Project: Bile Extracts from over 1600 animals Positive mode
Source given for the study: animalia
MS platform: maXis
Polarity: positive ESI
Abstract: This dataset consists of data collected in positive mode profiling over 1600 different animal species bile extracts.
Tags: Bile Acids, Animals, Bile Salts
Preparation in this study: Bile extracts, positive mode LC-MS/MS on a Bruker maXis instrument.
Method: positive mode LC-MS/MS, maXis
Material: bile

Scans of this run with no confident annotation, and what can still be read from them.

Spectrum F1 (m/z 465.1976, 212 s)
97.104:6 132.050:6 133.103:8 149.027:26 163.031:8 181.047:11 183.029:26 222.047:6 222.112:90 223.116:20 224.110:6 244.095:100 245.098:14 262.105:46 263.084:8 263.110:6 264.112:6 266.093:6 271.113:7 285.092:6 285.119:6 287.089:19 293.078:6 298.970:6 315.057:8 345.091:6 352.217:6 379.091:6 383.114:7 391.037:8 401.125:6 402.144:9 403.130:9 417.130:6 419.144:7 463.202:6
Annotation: Best ion formula, uncertain: C24H30N2NaO6+. Another ion of the same compound would help confirm this.
Annotated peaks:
- 133.103: C10H13+
- 224.110: C15H14NO+
- 244.095: C12H15NNaO3+
- 262.105: C12H17NNaO4+
- 271.113: C18H16NaO+
- 285.092: C18H14NaO2+
- 287.089: C14H16NaO5+
- 315.057: C13H12N2NaO6+
- 379.091: C18H16N2NaO6+
- 419.144: C23H24NaO6+

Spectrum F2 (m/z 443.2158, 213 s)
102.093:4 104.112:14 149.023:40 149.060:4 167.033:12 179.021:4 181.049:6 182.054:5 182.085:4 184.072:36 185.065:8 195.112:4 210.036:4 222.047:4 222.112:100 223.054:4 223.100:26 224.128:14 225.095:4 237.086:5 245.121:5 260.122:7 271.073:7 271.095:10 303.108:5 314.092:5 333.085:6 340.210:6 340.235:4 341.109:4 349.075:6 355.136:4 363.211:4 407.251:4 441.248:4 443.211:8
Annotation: Possibly a dimer of the ion at 222.112. Candidate ion formulas, none certain: C24H31N2O6+ 0.16. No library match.

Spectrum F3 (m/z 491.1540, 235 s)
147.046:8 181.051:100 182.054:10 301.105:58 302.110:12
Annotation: Best ion formula, uncertain: C24H27O11+.
Annotated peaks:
- 147.046: C9H7O2+
- 181.051: C9H9O4+
- 301.105: C17H17O5+
